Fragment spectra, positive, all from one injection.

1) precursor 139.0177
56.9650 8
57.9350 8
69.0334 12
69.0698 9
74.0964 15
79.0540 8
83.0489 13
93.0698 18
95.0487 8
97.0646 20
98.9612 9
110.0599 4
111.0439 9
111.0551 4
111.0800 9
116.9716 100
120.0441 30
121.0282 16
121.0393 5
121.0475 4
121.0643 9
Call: No annotation. It comes off at 7.6 min.

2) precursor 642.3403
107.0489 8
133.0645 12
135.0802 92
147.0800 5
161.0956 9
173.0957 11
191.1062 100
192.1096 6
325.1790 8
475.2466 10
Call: [M+NH4]+ of C39H44O7, probably CC(C)(c1ccc(OCC(O)COc2ccc(C(C)(C)c3ccc(OCC4CO4)cc3)cc2)cc1)c1ccc(OCC2CO2)cc1. Class: Benzene and substituted derivatives. (p = 0.70). It comes off at 7.6 min.
Chance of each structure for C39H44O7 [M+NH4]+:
- CC(C)(c1ccc(OCC(O)COc2ccc(C(C)(C)c3ccc(OCC4CO4)cc3)cc2)cc1)c1ccc(OCC2CO2)cc1 70%
- other 30%
Assigned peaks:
- 107.0489: C7H7O+
- 133.0645: C9H9O+
- 135.0802: C9H11O+
- 147.0800: C10H11O+
- 161.0956: C11H13O+
- 173.0957: C12H13O+
- 191.1062: C12H15O2+
- 325.1790: C21H25O3+
- 475.2466: C30H35O5+

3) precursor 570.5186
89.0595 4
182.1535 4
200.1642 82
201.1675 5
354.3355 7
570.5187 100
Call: Candidate ion formulas, none certain: C33H68N3O4+, score 0.14. It comes off at 7.6 min.

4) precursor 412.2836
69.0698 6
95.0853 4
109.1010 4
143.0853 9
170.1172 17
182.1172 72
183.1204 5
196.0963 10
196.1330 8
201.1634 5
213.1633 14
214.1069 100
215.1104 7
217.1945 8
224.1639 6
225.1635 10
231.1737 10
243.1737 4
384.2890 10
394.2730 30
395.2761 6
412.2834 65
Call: Composition C26H38NO3+; not identified further. (p = 0.99). It comes off at 7.6 min.
Assigned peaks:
- 69.0698: C5H9+
- 95.0853: C7H11+
- 109.1010: C8H13+
- 143.0853: C11H11+
- 170.1172: C9H16NO2+
- 182.1172: C10H16NO2+
- 196.0963: C10H14NO3+
- 196.1330: C11H18NO2+
- 201.1634: C15H21+
- 213.1633: C16H21+
- 217.1945: C16H25+
- 224.1639: C13H22NO2+
- 225.1635: C17H21+
- 231.1737: C16H23O+
- 243.1737: C17H23O+
- 384.2890: C25H38NO2+
- 394.2730: C26H36NO2+
- 412.2834: C26H38NO3+ precursor

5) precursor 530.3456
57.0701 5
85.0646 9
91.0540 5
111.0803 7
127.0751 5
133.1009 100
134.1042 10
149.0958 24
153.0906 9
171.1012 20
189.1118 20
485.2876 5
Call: C31H48NO6+; most likely C31H44O6 as [M+NH4]+. No structure assigned. Class: Benzene and substituted derivatives. (p = 0.89). It comes off at 7.6 min.
Assigned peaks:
- 57.0701: C4H9+
- 85.0646: C5H9O+
- 91.0540: C7H7+
- 111.0803: C7H11O+
- 127.0751: C7H11O2+
- 133.1009: C10H13+
- 149.0958: C10H13O+
- 153.0906: C9H13O2+
- 171.1012: C9H15O3+
- 189.1118: C9H17O4+
- 485.2876: C29H41O6+

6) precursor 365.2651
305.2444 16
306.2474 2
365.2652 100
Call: C20H38NaO4+; most likely C20H38O4 as [M+Na]+. No structure assigned. Another ion of the same compound would help confirm this. (p = 0.70). It comes off at 7.6 min.
Assigned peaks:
- 305.2444: C18H34NaO2+
- 365.2652: C20H38NaO4+ precursor

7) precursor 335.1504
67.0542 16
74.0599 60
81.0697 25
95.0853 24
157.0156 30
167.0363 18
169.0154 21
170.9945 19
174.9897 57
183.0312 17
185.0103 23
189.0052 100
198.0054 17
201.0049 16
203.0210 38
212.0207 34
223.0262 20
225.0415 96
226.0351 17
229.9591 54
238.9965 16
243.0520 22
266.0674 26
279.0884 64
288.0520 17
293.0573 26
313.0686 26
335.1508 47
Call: Mass differences fit C4H8 to 279.0884. Small ions: 95.0853 C7H11+, 81.0697 C6H9+, 74.0599 C3H8NO+, 67.0542 C5H7+. It comes off at 7.7 min.

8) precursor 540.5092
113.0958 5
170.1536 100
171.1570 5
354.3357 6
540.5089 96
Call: Best ion formula, uncertain: C32H66N3O3+. (p = 0.61). It comes off at 7.7 min.
Assigned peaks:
- 113.0958: C7H13O+
- 170.1536: C10H20NO+
- 354.3357: C22H44NO2+
- 540.5089: C32H66N3O3+ precursor

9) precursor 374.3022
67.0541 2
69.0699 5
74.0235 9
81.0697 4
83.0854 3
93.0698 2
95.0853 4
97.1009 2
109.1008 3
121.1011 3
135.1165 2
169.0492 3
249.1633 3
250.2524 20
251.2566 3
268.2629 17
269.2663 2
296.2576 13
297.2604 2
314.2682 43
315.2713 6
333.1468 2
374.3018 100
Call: Composition C22H41NNaO2+; not identified further. Another ion of the same compound would help confirm this. (p = 0.94). It comes off at 7.7 min.
Assigned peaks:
- 67.0541: C5H7+
- 69.0699: C5H9+
- 74.0235: C2H4NO2+
- 81.0697: C6H9+
- 83.0854: C6H11+
- 93.0698: C7H9+
- 95.0853: C7H11+
- 97.1009: C7H13+
- 109.1008: C8H13+
- 135.1165: C10H15+
- 250.2524: C17H32N+
- 268.2629: C17H34NO+
- 296.2576: C18H34NO2+
- 374.3018: C22H41NNaO2+ precursor

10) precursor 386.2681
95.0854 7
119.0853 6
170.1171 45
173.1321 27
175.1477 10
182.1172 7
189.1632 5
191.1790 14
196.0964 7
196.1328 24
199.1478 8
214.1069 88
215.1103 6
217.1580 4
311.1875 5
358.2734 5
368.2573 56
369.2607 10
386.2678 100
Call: C24H36NO3+; most likely C24H35NO3 as [M+H]+. No structure assigned. (p = 0.92). It comes off at 7.7 min.
Assigned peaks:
- 95.0854: C7H11+
- 119.0853: C9H11+
- 170.1171: C9H16NO2+
- 173.1321: C13H17+
- 175.1477: C13H19+
- 182.1172: C10H16NO2+
- 189.1632: C14H21+
- 191.1790: C14H23+
- 196.0964: C10H14NO3+
- 196.1328: C11H18NO2+
- 199.1478: C15H19+
- 217.1580: C15H21O+
- 358.2734: C23H36NO2+
- 368.2573: C24H34NO2+
- 386.2678: C24H36NO3+ precursor

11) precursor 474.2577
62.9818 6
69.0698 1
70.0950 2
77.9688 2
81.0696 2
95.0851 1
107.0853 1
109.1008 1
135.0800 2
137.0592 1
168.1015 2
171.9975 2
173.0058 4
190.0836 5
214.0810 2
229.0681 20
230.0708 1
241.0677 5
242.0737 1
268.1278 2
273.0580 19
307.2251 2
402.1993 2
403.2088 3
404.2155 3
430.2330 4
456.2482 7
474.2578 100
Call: Best ion formula, uncertain: C21H42NNaO7P+. This spectrum alone may not be enough to confirm it. It comes off at 7.7 min.

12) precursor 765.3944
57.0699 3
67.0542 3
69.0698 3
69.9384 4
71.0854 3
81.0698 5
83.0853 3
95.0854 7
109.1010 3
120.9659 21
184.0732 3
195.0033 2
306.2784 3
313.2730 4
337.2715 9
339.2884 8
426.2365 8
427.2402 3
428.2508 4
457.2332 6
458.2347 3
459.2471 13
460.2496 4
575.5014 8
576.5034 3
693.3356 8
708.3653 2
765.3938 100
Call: Small ions: 109.1010 C8H13+, 95.0854 C7H11+, 83.0853 C6H11+, 81.0698 C6H9+, 71.0854 C5H11+, 69.0698 C5H9+, 67.0542 C5H7+, 57.0699 C4H9+. It comes off at 7.7 min.

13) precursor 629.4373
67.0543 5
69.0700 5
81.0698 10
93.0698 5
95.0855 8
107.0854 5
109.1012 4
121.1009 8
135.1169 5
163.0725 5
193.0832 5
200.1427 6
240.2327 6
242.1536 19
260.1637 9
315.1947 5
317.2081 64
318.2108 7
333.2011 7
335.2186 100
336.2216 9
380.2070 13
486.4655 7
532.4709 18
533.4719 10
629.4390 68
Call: Best ion formula, uncertain: C36H62NaO7+. (p = 0.56). It comes off at 7.7 min.
Assigned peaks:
- 67.0543: C5H7+
- 69.0700: C5H9+
- 81.0698: C6H9+
- 93.0698: C7H9+
- 95.0855: C7H11+
- 107.0854: C8H11+
- 109.1012: C8H13+
- 135.1169: C10H15+
- 163.0725: C8H12NaO2+
- 193.0832: C9H14NaO3+
- 315.1947: C20H27O3+
- 317.2081: C18H30NaO3+
- 335.2186: C18H32NaO4+
- 629.4390: C36H62NaO7+ precursor

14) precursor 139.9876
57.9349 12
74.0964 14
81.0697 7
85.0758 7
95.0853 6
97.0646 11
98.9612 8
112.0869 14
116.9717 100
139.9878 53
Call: Not annotated. It comes off at 7.8 min.

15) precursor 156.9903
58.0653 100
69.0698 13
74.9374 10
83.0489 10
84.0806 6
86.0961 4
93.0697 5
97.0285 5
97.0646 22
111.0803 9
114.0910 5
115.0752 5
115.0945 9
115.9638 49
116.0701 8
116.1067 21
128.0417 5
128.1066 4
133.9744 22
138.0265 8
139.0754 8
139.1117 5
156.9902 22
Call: Unknown. It comes off at 7.8 min.

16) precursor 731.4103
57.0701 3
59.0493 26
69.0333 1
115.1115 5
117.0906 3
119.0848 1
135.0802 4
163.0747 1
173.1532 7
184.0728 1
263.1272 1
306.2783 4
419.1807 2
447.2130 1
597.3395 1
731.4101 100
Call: Small ions: 173.1532 C10H21O2+, 135.0802 C9H11O+, 119.0848 C9H11+, 117.0906 C6H13O2+, 115.1115 C7H15O+, 59.0493 C3H7O+, 57.0701 C4H9+. Candidate ion formulas, none certain: C42H60NaO9+, score 0.16; C39H59N2O11+, score 0.08. It comes off at 7.8 min.

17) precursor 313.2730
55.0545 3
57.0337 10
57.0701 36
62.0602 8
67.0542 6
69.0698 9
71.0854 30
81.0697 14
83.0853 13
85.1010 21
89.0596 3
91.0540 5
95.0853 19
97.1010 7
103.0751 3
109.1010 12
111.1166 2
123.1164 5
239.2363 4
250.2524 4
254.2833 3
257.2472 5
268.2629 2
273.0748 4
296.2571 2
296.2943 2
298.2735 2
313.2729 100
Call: A weak lead: MG 16:0, C19H38O4, [M+H-H2O]+. (p = 0.69). It comes off at 7.8 min.
Assigned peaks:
- 55.0545: C4H7+
- 57.0337: C3H5O+
- 57.0701: C4H9+
- 67.0542: C5H7+
- 69.0698: C5H9+
- 71.0854: C5H11+
- 81.0697: C6H9+
- 83.0853: C6H11+
- 85.1010: C6H13+
- 91.0540: C7H7+
- 95.0853: C7H11+
- 97.1010: C7H13+
- 103.0751: C5H11O2+
- 109.1010: C8H13+
- 111.1166: C8H15+
- 123.1164: C9H15+
- 239.2363: C16H31O+
- 257.2472: C16H33O2+
- 313.2729: C19H37O3+ precursor

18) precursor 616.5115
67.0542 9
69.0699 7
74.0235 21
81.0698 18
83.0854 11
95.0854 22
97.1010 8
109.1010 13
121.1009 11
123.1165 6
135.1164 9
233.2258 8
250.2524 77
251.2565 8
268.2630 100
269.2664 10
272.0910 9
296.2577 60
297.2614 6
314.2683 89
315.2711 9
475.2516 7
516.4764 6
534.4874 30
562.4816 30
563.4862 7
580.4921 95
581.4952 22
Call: Best ion formula, uncertain: C35H70NO7+. (p = 0.63). It comes off at 7.8 min.
Assigned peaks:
- 67.0542: C5H7+
- 69.0699: C5H9+
- 74.0235: C2H4NO2+
- 81.0698: C6H9+
- 83.0854: C6H11+
- 95.0854: C7H11+
- 97.1010: C7H13+
- 109.1010: C8H13+
- 123.1165: C9H15+
- 135.1164: C10H15+
- 233.2258: C17H29+
- 250.2524: C17H32N+
- 268.2630: C17H34NO+
- 296.2577: C18H34NO2+
- 314.2683: C18H36NO3+
- 516.4764: C34H62NO2+
- 534.4874: C34H64NO3+
- 562.4816: C35H64NO4+
- 580.4921: C35H66NO5+

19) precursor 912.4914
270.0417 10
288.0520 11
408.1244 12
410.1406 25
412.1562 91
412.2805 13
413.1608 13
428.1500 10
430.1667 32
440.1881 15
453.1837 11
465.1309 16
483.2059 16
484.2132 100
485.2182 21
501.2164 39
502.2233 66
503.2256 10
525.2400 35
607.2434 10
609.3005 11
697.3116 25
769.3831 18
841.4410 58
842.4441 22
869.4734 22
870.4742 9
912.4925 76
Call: No confident match or formula. It comes off at 7.8 min.

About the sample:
Sample origin: Alternaria
Acquired on: Q Exactive
Preparation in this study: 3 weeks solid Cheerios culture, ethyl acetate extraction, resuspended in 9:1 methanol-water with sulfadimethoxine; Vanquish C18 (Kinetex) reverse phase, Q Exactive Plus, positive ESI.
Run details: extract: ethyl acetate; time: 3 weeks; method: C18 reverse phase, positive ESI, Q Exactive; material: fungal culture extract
Project: Chemical and Genetic Fungal Diversity
